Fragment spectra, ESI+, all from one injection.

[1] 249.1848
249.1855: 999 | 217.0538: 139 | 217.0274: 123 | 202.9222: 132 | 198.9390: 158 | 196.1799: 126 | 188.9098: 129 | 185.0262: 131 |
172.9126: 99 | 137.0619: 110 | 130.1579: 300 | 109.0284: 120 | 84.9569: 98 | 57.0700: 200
Ion formula probably C16H25O2+. This spectrum alone may not be enough to confirm it. Some main peaks are unassigned, so the spectrum may be mixed. RT 14.7 min.

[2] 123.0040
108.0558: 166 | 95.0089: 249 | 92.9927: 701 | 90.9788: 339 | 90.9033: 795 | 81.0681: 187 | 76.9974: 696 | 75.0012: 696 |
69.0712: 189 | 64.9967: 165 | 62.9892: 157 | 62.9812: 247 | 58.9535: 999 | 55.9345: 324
Reads as inorganic or metal-containing ion. A better scan would help confirm this. RT 14.7 min.

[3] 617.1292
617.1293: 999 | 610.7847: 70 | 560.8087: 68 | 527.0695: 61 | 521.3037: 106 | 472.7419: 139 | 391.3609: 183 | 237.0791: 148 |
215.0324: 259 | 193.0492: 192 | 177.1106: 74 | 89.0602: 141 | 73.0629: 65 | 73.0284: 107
Ion formula probably C30H26NaO13+. RT 14.7 min.

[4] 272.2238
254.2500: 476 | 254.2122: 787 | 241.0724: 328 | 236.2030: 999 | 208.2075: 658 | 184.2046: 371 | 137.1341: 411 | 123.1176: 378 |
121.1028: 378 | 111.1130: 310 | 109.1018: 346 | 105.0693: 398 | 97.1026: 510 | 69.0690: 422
Ion C15H30NO3+, likely [M+H]+ of C15H29NO3; structure open. RT 14.7 min.

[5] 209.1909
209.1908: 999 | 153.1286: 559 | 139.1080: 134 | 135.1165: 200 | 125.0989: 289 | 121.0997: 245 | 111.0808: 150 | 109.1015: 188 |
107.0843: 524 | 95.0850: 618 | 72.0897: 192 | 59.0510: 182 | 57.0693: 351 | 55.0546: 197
The ion is C14H25O+. A better scan would help confirm this. RT 14.7 min.

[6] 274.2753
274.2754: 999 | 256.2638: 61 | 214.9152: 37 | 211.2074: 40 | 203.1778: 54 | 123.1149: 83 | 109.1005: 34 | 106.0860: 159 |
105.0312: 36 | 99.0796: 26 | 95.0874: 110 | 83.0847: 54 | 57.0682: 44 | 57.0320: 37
The ion is C16H36NO2+. RT 14.7 min.

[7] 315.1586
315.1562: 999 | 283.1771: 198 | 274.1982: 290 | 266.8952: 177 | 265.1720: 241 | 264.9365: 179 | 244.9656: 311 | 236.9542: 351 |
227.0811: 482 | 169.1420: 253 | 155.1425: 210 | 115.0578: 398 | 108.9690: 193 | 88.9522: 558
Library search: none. No confident formula. RT 14.7 min.

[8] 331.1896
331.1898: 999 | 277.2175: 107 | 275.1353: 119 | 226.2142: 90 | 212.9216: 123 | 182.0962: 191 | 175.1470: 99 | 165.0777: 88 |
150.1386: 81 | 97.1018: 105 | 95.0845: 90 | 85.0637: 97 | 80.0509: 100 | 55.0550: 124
Ion formula probably C20H27O4+. A better scan would help confirm this. RT 14.8 min.

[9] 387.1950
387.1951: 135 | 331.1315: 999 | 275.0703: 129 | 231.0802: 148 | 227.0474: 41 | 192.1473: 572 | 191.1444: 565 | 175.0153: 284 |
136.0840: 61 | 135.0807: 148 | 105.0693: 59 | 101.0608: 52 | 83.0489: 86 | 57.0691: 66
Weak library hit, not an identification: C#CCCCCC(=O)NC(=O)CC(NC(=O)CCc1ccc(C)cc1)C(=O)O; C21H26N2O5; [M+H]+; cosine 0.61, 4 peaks. No confident formula. Neutral losses: C4H8 to 331.1315. RT 14.8 min.

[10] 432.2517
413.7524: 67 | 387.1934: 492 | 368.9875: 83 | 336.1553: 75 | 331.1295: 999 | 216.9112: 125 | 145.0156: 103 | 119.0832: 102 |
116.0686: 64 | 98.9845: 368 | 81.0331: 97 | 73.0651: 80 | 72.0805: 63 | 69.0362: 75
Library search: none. No confident formula. Neutral losses: C2H7N to 387.1934. RT 14.8 min.

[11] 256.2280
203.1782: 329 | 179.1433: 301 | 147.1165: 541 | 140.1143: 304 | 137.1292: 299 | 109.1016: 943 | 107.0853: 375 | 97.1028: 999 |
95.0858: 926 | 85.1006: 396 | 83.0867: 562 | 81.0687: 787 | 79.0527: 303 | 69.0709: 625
Ion C15H30NO2+, likely [M+NH4]+ of C15H26O2; structure open. RT 14.8 min.
Peak assignments: 179.1433 C12H19O+ loss of C3H11NO; 109.1016 C8H13+ loss of C7H17NO2; 107.0853 C8H11+ loss of C7H19NO2; 95.0858 C7H11+ loss of C8H19NO2; 85.1006 C6H13+ loss of C9H17NO2; 83.0867 C6H11+ loss of C9H19NO2; 69.0709 C5H9+ loss of C10H21NO2

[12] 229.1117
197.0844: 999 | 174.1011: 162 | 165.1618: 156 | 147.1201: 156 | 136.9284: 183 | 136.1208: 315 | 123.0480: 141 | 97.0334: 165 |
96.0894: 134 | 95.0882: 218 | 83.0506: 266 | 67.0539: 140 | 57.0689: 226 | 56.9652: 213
Ion formula probably C11H18ClN2O+. Some main peaks are unassigned, so the spectrum may be mixed. RT 14.8 min.

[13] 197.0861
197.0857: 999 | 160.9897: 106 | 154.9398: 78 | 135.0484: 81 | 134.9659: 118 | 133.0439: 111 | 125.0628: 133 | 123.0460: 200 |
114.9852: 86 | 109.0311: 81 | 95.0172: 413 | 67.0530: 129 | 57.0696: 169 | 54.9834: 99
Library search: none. No confident formula. RT 14.8 min.

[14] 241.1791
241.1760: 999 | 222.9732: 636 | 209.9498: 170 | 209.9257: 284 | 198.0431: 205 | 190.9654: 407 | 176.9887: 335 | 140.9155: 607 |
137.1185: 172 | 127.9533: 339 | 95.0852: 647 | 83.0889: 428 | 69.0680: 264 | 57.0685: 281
Tentatively 8,8-Dimethoxy-2,6-dimethyl-2-octanol, COC(CC(C)CCCC(C)(C)O)OC (C12H26O3, [M+Na]+). Some main peaks are unassigned, so the spectrum may be mixed. RT 14.8 min.

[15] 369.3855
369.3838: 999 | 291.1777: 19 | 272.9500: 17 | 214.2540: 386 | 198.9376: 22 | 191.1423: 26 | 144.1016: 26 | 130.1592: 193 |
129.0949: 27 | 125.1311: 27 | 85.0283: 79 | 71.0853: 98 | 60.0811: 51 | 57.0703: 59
[M+H]+ of C23H48N2O; a weak lead is 1-octyl-3-tetradecylurea, CCCCCCCCCCCCCCNC(=O)NCCCCCCCC or something close to it. Likely class: Organic carbonic acids and derivatives. RT 14.8 min.
Peak assignments: 369.3838 C23H49N2O+ (precursor); 214.2540 C14H32N+ loss of C9H17NO; 130.1592 C8H20N+; 71.0853 C5H11+; 60.0811 C3H10N+; 57.0703 C4H9+
Structure candidates for C23H48N2O [M+H]+, most likely first: 1-octyl-3-tetradecylurea, CCCCCCCCCCCCCCNC(=O)NCCCCCCCC, p=0.43; none of these, p=0.57

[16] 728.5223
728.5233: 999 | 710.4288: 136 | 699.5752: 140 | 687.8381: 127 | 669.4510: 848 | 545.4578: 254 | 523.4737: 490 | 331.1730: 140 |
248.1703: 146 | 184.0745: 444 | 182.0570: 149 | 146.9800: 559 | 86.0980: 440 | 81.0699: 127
Ion C38H76NNaO8P+, likely [M+Na]+ of C38H76NO8P; structure open. Likely class: Glycerophospholipids. RT 14.9 min.
Peak assignments: 728.5233 C38H76NNaO8P+ (precursor); 669.4510 C35H67NaO8P+ loss of C3H9N; 81.0699 C6H9+

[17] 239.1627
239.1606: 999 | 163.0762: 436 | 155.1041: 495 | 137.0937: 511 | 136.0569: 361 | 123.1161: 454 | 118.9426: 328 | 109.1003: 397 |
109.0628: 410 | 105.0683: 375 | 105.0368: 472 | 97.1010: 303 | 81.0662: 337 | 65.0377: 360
Ion formula probably C12H24NaO3+. RT 14.9 min.
Peak assignments: 239.1606 C12H24NaO3+ (precursor); 155.1041 C7H16NaO2+ loss of C5H8O; 137.0937 C7H14NaO+ loss of C5H10O2; 123.1161 C9H15+ loss of C3H9NaO3; 109.1003 C8H13+ loss of C4H11NaO3; 109.0628 C5H10NaO+ loss of C7H14O2; 97.1010 C7H13+ loss of C5H11NaO3; 65.0377 C5H5+ loss of C7H19NaO3
Structure candidates for C12H24O3 [M+Na]+, most likely first: 3-hydroxylauric acid, CCCCCCCCCC(O)CC(=O)O, p=0.26; 12-Hydroxy lauric acid, O=C(O)CCCCCCCCCCCO, p=0.07; 2-hydroxylauric acid, CCCCCCCCCCC(O)C(=O)O, p=0.04; none of these, p=0.63

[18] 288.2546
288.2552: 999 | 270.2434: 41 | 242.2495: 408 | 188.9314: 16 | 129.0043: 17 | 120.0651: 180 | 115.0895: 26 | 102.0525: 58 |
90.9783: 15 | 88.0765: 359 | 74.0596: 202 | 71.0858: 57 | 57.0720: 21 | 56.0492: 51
Ion C16H34NO3+, likely [M+H]+ of C16H33NO3; structure open. Likely class: Carboxylic acids and derivatives. RT 14.9 min.
Peak assignments: 288.2552 C16H34NO3+ (precursor); 270.2434 C16H32NO2+ loss of H2O; 242.2495 C15H32NO+ loss of CH2O2; 120.0651 C4H10NO3+ loss of C12H24; 88.0765 C4H10NO+; 74.0596 C3H8NO+; 71.0858 C5H11+; 56.0492 C3H6N+
Structure candidates for C16H33NO3 [M+H]+, most likely first: 2-[dodecyl(2-hydroxyethyl)amino]acetic acid, CCCCCCCCCCCCN(CCO)CC(=O)O, p=0.25; none of these, p=0.75

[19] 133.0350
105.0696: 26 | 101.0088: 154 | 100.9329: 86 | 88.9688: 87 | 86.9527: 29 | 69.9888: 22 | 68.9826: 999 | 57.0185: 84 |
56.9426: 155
Likely magnesium adduct ion: MgC3H9O4+. RT 14.9 min.

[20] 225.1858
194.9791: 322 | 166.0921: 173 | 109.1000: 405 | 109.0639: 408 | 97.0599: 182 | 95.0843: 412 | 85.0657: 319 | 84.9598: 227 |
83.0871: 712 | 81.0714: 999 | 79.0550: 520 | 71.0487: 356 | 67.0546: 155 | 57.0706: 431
The ion is C14H25O2+. A better scan would help confirm this. RT 14.9 min.

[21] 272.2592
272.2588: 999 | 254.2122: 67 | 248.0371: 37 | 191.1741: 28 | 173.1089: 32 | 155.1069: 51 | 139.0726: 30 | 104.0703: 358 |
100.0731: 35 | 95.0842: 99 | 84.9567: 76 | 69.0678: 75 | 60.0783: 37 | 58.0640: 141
The ion is C16H34NO2+. RT 14.9 min.

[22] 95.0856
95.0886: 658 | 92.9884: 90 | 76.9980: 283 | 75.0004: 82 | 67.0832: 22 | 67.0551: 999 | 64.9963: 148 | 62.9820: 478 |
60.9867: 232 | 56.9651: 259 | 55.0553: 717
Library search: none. No confident formula. Neutral losses: C2H4 to 67.0551. RT 14.9 min.

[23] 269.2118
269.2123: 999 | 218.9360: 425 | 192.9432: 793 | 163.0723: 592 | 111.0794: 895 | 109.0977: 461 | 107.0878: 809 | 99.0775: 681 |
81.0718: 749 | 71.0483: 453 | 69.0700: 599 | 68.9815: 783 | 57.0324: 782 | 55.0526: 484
The ion is C16H29O3+. A better scan would help confirm this. Some main peaks are unassigned, so the spectrum may be mixed. RT 14.9 min.

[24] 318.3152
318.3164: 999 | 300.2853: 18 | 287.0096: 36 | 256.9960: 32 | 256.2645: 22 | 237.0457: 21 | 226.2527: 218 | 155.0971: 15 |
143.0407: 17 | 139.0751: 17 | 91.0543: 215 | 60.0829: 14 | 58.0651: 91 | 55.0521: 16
Ion C22H40N+, likely [M]+ of C22H40N; structure open. Likely class: Benzene and substituted derivatives. A better scan would help confirm this. RT 14.9 min.
Peak assignments: 318.3164 C22H40N+ (precursor); 226.2527 C15H32N+ loss of C7H8; 91.0543 C7H7+; 58.0651 C3H8N+
Structure candidates for C22H40N [M]+, most likely first: Benzalkonium, CCCCCCCCCCCCC[N+](C)(C)Cc1ccccc1, p=0.38; benzyl-dodecyl-ethyl-methylazanium, CCCCCCCCCCCC[N+](C)(CC)Cc1ccccc1, p=0.03; none of these, p=0.59

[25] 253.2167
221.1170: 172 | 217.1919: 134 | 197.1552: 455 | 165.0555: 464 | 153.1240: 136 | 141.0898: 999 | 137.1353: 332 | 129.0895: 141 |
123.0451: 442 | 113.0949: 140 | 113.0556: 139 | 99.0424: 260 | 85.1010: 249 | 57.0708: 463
The ion is C16H29O2+. RT 15.0 min.

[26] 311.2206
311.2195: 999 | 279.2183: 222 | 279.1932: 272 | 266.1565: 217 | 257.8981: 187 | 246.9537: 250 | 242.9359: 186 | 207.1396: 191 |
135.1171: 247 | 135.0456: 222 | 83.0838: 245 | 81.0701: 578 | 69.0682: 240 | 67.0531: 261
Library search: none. No confident formula. Neutral losses: CH4O to 279.1932. RT 15.0 min.

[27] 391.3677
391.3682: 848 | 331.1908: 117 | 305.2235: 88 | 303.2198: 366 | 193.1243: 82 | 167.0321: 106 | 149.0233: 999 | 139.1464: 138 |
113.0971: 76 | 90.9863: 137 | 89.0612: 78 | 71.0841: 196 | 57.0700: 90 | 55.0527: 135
The ion is C23H48N2NaO+. This ion alone may not settle the call. RT 15.0 min.

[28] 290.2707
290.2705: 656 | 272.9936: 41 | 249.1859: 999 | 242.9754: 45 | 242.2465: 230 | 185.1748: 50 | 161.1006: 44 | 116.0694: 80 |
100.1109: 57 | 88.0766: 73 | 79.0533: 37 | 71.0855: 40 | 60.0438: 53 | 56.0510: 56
Ion formula probably C16H36NO3+. A better scan would help confirm this. Some main peaks are unassigned, so the spectrum may be mixed. RT 15.0 min.

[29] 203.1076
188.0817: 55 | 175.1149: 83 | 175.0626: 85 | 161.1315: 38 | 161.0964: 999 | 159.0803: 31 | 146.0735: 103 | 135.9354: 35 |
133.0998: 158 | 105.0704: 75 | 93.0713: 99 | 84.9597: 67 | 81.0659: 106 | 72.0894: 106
Ion C13H15O2+, likely [M+H]+ of C13H14O2; structure open. A better scan would help confirm this. RT 15.1 min.
Peak assignments: 161.0964 C11H13O+ loss of C2H2O; 146.0735 C10H10O+•; 105.0704 C8H9+ loss of C5H6O2

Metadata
Organism: Mus musculus
Instrument: 6545 Q-TOF LC/MS
Treatment: no ARDS, untreated
Latitude and longitude as deposited: 40.00 N, 83.02 W
Extract: chloroform-methanol-water (1:3:1)
Health: healthy
Material: bronchoalveolar lavage fluid
Title: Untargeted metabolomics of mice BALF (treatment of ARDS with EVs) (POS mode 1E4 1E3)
